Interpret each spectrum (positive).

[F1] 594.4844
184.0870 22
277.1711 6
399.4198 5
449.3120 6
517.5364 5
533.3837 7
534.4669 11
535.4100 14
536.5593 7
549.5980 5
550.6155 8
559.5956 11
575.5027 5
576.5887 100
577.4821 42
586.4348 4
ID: Losses from the precursor: C3H9N to 535.4100. Composition C32H69NO6P+; not identified further. A better scan would help confirm this. RT = 2976 s

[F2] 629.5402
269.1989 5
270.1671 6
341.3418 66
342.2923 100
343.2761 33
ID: Ion formula probably C41H71O4+. RT = 2989 s

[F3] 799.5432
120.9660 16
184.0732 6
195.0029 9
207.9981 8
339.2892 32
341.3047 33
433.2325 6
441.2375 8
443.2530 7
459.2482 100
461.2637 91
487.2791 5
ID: Ion formula probably C42H81NaO10P+. RT = 3100 s

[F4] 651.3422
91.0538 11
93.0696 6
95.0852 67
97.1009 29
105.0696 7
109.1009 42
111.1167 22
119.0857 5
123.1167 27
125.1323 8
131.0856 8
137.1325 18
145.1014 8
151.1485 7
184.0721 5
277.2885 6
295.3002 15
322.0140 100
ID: Small ions: 123.1167 C9H15+, 111.1167 C8H15+, 109.1009 C8H13+, 97.1009 C7H13+, 95.0852 C7H11+. Ranked ion formulas (unconfirmed): C40H47N2O6+ 0.14. RT = 3101 s

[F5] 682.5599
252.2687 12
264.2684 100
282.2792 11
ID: Likely the lipid HexCer 34:1;O2 (C40H77NO8, [M+H-H2O]+). Confidence 0.81. RT = 3132 s

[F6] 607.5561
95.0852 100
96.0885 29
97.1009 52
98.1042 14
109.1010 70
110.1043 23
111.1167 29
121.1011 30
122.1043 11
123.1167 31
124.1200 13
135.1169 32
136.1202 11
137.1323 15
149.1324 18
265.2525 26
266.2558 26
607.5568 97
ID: Ion formula probably C39H73O4+. RT = 3146 s

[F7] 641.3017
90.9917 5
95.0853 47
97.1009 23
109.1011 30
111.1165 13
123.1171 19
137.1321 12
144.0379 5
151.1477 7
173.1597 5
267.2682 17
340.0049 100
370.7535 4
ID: Small ions: 123.1171 C9H15+, 111.1165 C8H15+, 109.1011 C8H13+, 97.1009 C7H13+, 95.0853 C7H11+. RT = 3176 s

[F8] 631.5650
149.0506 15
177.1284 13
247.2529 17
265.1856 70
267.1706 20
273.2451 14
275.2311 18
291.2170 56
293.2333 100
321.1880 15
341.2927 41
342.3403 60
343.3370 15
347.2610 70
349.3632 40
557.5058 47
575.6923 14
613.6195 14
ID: Ion formula probably C41H75O4+. A better scan would help confirm this. Some main peaks are unassigned, so the spectrum may be mixed. RT = 3180 s

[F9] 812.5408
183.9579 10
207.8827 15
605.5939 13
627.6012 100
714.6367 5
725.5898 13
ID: Composition C44H79NO10P+; not identified further. A better scan would help confirm this. Some main peaks are unassigned, so the spectrum may be mixed. RT = 3191 s

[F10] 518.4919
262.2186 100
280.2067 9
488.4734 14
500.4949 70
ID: Composition C34H64NO2+; not identified further. A better scan would help confirm this. RT = 3193 s

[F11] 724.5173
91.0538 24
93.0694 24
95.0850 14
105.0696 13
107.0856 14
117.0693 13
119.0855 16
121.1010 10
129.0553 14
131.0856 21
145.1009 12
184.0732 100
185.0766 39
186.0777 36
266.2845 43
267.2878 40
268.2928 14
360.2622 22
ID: Ion formula probably C41H73NO7P+. The selected precursor is its M+2 isotope peak. Confidence 0.89. RT = 3197 s

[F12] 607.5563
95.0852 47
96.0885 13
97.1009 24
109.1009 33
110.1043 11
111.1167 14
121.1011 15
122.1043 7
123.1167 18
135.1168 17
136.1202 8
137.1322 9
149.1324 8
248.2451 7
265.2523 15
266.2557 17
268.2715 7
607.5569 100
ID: Small ions: 135.1168 C10H15+, 123.1167 C9H15+, 109.1009 C8H13+, 97.1009 C7H13+, 95.0852 C7H11+. Ranked ion formulas (unconfirmed): C41H71N2O+ 0.11. RT = 3208 s

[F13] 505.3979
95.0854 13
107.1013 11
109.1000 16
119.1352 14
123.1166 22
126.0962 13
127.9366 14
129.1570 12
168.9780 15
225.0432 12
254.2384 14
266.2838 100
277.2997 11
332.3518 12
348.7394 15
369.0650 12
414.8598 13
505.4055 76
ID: Ion formula probably C30H53N2O4+. A better scan would help confirm this. RT = 3213 s

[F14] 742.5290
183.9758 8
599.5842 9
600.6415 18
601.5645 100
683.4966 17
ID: Ion formula probably C41H75NO8P+. The selected precursor is its M+2 isotope peak. RT = 3220 s

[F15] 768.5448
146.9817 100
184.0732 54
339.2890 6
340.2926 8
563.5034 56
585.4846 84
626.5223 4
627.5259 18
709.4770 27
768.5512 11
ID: Losses from the precursor: C2H8NO4P to 627.5259. Ion formula probably C43H77NO8P+. The selected precursor is its M+2 isotope peak. RT = 3244 s

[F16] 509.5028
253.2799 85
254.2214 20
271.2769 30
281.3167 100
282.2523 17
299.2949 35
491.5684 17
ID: Composition C32H65N2O2+; not identified further. A better scan would help confirm this. RT = 3251 s

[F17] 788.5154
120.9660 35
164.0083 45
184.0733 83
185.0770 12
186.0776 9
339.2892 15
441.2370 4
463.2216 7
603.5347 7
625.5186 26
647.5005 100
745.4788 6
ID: Ion formula probably C43H76NNaO8P+. Confidence 0.84. RT = 3251 s

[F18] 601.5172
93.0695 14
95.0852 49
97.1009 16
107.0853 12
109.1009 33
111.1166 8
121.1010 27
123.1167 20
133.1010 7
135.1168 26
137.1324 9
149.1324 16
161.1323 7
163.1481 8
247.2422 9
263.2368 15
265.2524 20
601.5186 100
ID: Ion C39H69O4+, likely [M+H-H2O]+ of C39H70O5; structure open. Confidence 0.84. RT = 3261 s

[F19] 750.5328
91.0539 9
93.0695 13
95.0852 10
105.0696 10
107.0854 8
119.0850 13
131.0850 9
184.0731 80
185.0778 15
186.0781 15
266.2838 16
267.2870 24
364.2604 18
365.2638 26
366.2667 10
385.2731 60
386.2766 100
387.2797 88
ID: Small ions: 119.0850 C9H11+, 105.0696 C8H9+, 95.0852 C7H11+, 93.0695 C7H9+, 91.0539 C7H7+. RT = 3279 s

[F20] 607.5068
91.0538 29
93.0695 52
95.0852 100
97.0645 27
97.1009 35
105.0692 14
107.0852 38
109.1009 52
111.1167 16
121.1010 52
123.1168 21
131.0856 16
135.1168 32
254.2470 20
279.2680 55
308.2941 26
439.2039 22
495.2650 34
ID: Ion formula probably C41H67O3+. RT = 3286 s

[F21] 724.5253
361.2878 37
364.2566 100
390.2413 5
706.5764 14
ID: Ion formula probably C41H75NO7P+. Some main peaks are unassigned, so the spectrum may be mixed. RT = 3298 s

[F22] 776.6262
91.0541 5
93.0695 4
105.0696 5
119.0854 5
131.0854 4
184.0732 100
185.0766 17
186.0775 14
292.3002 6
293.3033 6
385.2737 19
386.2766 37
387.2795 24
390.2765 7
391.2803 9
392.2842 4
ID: Small ions: 119.0854 C9H11+, 91.0541 C7H7+. RT = 3299 s

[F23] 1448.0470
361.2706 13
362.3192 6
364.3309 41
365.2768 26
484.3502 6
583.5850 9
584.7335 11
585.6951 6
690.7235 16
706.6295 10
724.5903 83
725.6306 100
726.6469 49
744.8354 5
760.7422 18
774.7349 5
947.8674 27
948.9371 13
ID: Ion formula probably C82H149N2O14P2+. Another ion of the same compound would help confirm this. Some main peaks are unassigned, so the spectrum may be mixed. RT = 3327 s

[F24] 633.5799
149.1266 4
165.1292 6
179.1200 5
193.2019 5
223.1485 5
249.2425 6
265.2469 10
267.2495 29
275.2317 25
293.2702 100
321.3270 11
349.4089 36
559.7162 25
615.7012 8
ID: Ion formula probably C41H77O4+. A better scan would help confirm this. Some main peaks are unassigned, so the spectrum may be mixed. RT = 3333 s

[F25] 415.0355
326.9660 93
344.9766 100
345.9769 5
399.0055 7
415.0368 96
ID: Likely inorganic or metal-containing ion. Confidence 0.80. RT = 3338 s

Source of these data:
Source: Homo sapiens
Instrument: LTQ Orbitrap Velos
Material: Calu-3 2B4 cells
Time: 24 hours
Method: lipidomics, positive mode
Treatment: mock infection
Title: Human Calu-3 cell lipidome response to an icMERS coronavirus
